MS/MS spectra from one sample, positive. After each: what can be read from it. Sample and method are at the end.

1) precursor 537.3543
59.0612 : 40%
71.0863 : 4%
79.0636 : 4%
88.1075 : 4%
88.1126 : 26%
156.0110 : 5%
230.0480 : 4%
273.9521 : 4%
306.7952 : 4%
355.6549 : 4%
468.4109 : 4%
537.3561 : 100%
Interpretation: Tentative composition C29H54KO6+. Another ion of the same compound would help confirm this. Retention time: 366 s.

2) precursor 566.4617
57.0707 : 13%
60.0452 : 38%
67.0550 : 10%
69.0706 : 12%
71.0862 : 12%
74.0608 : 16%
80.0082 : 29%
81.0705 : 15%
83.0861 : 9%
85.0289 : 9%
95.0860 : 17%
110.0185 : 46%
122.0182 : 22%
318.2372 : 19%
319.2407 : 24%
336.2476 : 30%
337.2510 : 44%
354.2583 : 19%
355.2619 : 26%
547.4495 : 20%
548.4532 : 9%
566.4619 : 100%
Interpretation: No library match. No formula scored well. Fragments with one fitting formula: 95.0860 C7H11+, 85.0289 C4H5O2+, 83.0861 C6H11+, 81.0705 C6H9+, 74.0608 C3H8NO+, 71.0862 C5H11+, 69.0706 C5H9+, 67.0550 C5H7+, 60.0452 C2H6NO+, 57.0707 C4H9+. Retention time: 384 s.

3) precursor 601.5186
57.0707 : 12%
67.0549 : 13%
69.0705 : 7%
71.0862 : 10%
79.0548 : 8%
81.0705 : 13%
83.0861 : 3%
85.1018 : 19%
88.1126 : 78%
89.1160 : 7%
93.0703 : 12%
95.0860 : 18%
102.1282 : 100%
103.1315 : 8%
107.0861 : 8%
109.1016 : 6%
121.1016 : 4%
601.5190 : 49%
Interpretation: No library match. No formula scored well. Fragments with one fitting formula: 109.1016 C8H13+, 107.0861 C8H11+, 102.1282 C6H16N+, 95.0860 C7H11+, 93.0703 C7H9+, 88.1126 C5H14N+, 85.1018 C6H13+, 81.0705 C6H9+, 79.0548 C6H7+, 71.0862 C5H11+, 69.0705 C5H9+, 67.0549 C5H7+, 57.0707 C4H9+. Retention time: 386 s.

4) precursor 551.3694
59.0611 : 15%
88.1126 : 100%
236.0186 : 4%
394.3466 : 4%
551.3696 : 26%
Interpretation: Ion formula C30H56KO6+; adduct and structure open. Another ion of the same compound would help confirm this. Much of the strong signal is not assigned to this ion. Retention time: 393 s.

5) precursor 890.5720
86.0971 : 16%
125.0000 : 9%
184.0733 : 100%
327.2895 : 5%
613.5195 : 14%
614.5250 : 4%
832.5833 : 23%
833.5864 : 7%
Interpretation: Tentative composition C46H85NO13P+. A better scan would help confirm this. Confidence 0.72. Retention time: 393 s.
Peak assignments: 125.0000 C2H6O4P+; 184.0733 C5H15NO4P+; 327.2895 C20H39O3+; 613.5195 C40H69O4+

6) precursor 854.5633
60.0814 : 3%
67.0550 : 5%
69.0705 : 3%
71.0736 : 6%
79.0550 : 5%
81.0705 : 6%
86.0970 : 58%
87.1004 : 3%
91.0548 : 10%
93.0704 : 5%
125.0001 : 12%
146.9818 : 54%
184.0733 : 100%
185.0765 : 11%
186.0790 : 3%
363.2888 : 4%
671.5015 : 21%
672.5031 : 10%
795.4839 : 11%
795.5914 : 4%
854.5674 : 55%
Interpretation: Tentative composition C48H82NNaO8P+. Likely class: Glycerophospholipids. Another ion of the same compound would help confirm this. Confidence 0.89. Retention time: 395 s.
Peak assignments: 67.0550 C5H7+; 79.0550 C6H7+; 81.0705 C6H9+; 86.0970 C5H12N+; 91.0548 C7H7+; 93.0704 C7H9+; 146.9818 C2H5NaO4P+; 854.5674 precursor

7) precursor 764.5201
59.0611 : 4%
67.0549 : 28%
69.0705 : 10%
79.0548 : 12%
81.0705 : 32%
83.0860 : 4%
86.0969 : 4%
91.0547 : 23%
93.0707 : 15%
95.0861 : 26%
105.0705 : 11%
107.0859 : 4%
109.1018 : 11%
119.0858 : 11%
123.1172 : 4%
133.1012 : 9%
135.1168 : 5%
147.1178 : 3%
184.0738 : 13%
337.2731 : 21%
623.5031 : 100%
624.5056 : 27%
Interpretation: Ion formula C43H75NO8P+; adduct and structure open. Confidence 1.00. Retention time: 397 s.
Peak assignments: 67.0549 C5H7+; 69.0705 C5H9+; 79.0548 C6H7+; 81.0705 C6H9+; 83.0860 C6H11+; 91.0547 C7H7+; 93.0707 C7H9+; 95.0861 C7H11+; 105.0705 C8H9+; 109.1018 C8H13+; 119.0858 C9H11+; 133.1012 C10H13+; 135.1168 C10H15+; 184.0738 C5H15NO4P+; 337.2731 C21H37O3+

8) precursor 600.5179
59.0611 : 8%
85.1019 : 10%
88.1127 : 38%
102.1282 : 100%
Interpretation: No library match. Ranked ion formulas (unconfirmed): C35H70NO6+ (score 0.87, explains 73%). Fragments with one fitting formula: 102.1282 C6H16N+, 88.1127 C5H14N+, 85.1019 C6H13+. Retention time: 397 s.

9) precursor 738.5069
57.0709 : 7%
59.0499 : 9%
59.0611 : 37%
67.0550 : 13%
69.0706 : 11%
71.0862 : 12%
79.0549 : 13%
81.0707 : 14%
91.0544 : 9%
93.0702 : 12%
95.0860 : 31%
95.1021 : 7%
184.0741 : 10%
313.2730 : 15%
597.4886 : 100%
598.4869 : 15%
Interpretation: Ion formula C41H73NO8P+; adduct and structure open. Retention time: 402 s.

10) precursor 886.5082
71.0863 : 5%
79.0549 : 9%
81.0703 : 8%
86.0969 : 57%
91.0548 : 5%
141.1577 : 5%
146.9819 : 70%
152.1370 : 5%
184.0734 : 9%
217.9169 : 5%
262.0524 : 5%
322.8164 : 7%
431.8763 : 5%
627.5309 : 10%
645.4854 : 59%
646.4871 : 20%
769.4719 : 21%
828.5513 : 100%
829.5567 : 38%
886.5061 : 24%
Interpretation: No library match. No formula scored well. Fragments with one fitting formula: 86.0969 C5H12N+, 81.0703 C6H9+, 79.0549 C6H7+, 71.0863 C5H11+. Retention time: 407 s.

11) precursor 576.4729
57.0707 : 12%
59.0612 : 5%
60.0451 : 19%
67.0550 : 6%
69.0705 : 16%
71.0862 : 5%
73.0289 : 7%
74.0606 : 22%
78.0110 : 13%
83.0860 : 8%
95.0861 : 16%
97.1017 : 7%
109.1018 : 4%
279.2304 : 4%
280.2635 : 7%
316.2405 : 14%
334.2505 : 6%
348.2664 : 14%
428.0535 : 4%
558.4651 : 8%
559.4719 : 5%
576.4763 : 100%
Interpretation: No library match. Ranked ion formulas (unconfirmed): C34H62N3O4+ (score 0.57, explains 100%). The first would be C34H61N3O4 as [M+H]+. Assuming C34H62N3O4+: main product ions: 558.4651 C34H60N3O3+, 348.2664 C20H34N3O2+, 334.2505 C19H32N3O2+, 316.2405 C19H30N3O+, 280.2635 C18H34NO+, 279.2304 C13H31N2O4+, 109.1018 C8H13+, 97.1017 C7H13+, 95.0861 C7H11+, 83.0860 C6H11+, 74.0606 C3H8NO+, 73.0289 C3H5O2+, 71.0862 C5H11+, 69.0705 C5H9+, 67.0550 C5H7+, 60.0451 C2H6NO+, 59.0612 C2H7N2+, 57.0707 C4H9+. Mass differences fit H2O to 558.4651. Retention time: 413 s.

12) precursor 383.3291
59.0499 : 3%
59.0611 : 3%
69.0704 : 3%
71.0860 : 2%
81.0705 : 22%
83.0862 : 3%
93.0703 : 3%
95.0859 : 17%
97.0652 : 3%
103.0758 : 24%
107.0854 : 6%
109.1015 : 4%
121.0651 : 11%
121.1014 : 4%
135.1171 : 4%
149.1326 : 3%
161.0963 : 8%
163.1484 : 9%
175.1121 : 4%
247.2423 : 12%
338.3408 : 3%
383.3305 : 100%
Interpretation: Likely formula C27H42O ([M+H]+, ion C27H43O+). Confidence 0.78. Retention time: 414 s.
Possible structures for C27H42O [M+H]+ (probability): Cholest-4,6-Dien-3-One, CC(C)CCCC(C)C1CCC2C3C=CC4=CC(=O)CCC4(C)C3CCC12C: 12%; 3,5-cholestadien-7-one, CC(C)CCCC(C)C1CCC2C3C(=O)C=C4C=CCCC4(C)C3CCC12C: 10%; CC(C=O)CCCC(C)C1CCC2C3CCC4=CCC=CC4(C)C3CCC12C: 3%; not listed: 75%
Peak assignments: 59.0499 C3H7O+; 69.0704 C5H9+; 71.0860 C5H11+; 81.0705 C6H9+; 83.0862 C6H11+; 93.0703 C7H9+; 95.0859 C7H11+; 97.0652 C6H9O+; 107.0854 C8H11+; 109.1015 C8H13+; 121.0651 C8H9O+; 121.1014 C9H13+; 135.1171 C10H15+; 149.1326 C11H17+; 161.0963 C11H13O+; 163.1484 C12H19+; 175.1121 C12H15O+; 247.2423 C18H31+ (C9H12O lost); 383.3305 precursor

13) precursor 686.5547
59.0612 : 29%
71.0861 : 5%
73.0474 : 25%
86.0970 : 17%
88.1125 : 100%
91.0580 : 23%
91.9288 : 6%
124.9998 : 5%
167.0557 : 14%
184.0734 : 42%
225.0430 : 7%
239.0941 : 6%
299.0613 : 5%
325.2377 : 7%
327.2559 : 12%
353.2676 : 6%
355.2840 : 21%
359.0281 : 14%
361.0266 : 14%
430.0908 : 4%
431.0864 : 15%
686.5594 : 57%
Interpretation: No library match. No formula scored well. Fragments with one fitting formula: 88.1125 C5H14N+, 86.0970 C5H12N+, 59.0612 C2H7N2+. Retention time: 421 s.

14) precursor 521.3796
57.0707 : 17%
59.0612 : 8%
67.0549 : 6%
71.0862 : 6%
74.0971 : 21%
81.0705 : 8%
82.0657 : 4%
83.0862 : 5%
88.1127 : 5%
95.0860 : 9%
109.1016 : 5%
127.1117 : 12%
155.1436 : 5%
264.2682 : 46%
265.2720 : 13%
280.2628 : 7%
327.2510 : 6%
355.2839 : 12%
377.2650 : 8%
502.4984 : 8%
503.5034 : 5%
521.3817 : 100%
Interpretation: Ion formula C29H54NaO6+; adduct and structure open. Another ion of the same compound would help confirm this. Retention time: 422 s.

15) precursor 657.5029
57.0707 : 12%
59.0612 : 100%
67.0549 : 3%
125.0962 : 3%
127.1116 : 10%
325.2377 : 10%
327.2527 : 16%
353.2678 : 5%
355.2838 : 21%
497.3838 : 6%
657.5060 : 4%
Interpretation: Tentative composition C39H70NaO6+. A better scan would help confirm this. Much of the strong signal is not assigned to this ion. Retention time: 422 s.

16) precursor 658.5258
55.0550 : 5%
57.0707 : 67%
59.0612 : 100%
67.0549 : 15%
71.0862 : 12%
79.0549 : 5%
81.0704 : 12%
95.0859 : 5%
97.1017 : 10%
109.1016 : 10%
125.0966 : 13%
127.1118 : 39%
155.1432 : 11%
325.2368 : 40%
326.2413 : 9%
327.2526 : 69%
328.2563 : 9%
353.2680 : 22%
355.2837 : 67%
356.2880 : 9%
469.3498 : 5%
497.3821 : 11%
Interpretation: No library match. No formula scored well. Fragments with one fitting formula: 109.1016 C8H13+, 97.1017 C7H13+, 81.0704 C6H9+, 71.0862 C5H11+, 67.0549 C5H7+, 59.0612 C2H7N2+, 57.0707 C4H9+. Retention time: 424 s.

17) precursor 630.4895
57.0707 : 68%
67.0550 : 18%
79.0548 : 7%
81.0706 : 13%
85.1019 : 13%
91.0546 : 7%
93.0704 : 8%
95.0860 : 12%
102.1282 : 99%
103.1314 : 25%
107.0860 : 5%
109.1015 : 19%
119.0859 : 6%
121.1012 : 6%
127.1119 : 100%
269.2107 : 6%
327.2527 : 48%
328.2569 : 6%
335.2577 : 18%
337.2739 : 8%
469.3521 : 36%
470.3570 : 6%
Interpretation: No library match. Ranked ion formulas (unconfirmed): C35H68NO8+ (score 0.15, explains 89%). Fragments with one fitting formula: 121.1012 C9H13+, 119.0859 C9H11+, 109.1015 C8H13+, 102.1282 C6H16N+, 95.0860 C7H11+, 93.0704 C7H9+, 91.0546 C7H7+, 85.1019 C6H13+, 81.0706 C6H9+, 79.0548 C6H7+, 67.0550 C5H7+, 57.0707 C4H9+. Retention time: 438 s.

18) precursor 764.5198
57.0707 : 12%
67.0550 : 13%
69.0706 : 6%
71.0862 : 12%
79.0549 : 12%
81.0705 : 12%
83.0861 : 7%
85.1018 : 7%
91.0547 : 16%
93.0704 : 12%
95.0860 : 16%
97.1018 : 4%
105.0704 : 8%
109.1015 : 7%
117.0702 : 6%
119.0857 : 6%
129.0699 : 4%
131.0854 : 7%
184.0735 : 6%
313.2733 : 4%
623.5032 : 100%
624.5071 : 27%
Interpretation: Ion formula C43H75NO8P+; adduct and structure open. Retention time: 439 s.

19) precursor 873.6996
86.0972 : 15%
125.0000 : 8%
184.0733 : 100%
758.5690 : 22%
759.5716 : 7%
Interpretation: Likely formula C49H94NO8P ([M+NH4]+, ion C49H98N2O8P+). Confidence 0.72. Retention time: 449 s.
Peak assignments: 86.0972 C5H12N+; 125.0000 C2H6O4P+; 184.0733 C5H15NO4P+; 758.5690 C42H81NO8P+ (C7H17N lost)

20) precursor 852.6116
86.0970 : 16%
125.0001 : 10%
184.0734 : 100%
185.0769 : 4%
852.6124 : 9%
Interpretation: Likely the lipid PC 40:5;O (C48H86NO9P, [M+H]+). Confidence 0.74. Retention time: 458 s.
Peak assignments: 86.0970 C5H12N+; 125.0001 C2H6O4P+; 184.0734 C5H15NO4P+; 852.6124 precursor

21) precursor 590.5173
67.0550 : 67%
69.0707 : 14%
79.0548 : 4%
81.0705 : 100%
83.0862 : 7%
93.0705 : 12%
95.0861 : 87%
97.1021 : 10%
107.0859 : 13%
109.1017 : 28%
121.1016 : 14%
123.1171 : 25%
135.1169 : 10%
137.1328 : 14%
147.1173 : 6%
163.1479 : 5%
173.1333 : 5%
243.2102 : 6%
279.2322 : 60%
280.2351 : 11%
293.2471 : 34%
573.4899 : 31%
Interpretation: Likely formula C37H64O4 ([M+NH4]+, ion C37H68NO4+). Confidence 0.86. Retention time: 460 s.
Peak assignments: 67.0550 C5H7+; 69.0707 C5H9+; 79.0548 C6H7+; 81.0705 C6H9+; 83.0862 C6H11+; 93.0705 C7H9+; 95.0861 C7H11+; 97.1021 C7H13+; 107.0859 C8H11+; 109.1017 C8H13+; 121.1016 C9H13+; 123.1171 C9H15+; 135.1169 C10H15+; 137.1328 C10H17+; 147.1173 C11H15+; 163.1479 C12H19+; 173.1333 C13H17+; 243.2102 C18H27+; 279.2322 C18H31O2+; 293.2471 C19H33O2+; 573.4899 C37H65O4+ (NH3 lost)

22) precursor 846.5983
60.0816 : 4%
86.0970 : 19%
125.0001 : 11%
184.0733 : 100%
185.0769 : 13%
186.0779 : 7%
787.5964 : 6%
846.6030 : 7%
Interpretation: Tentative composition C49H85NO8P+. Confidence 0.82. Retention time: 461 s.
Peak assignments: 86.0970 C5H12N+; 125.0001 C2H6O4P+; 184.0733 C5H15NO4P+; 846.6030 precursor

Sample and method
Organism: Homo sapiens
Material: plasma
Extract: chloroform/methanol (2:1)
Study: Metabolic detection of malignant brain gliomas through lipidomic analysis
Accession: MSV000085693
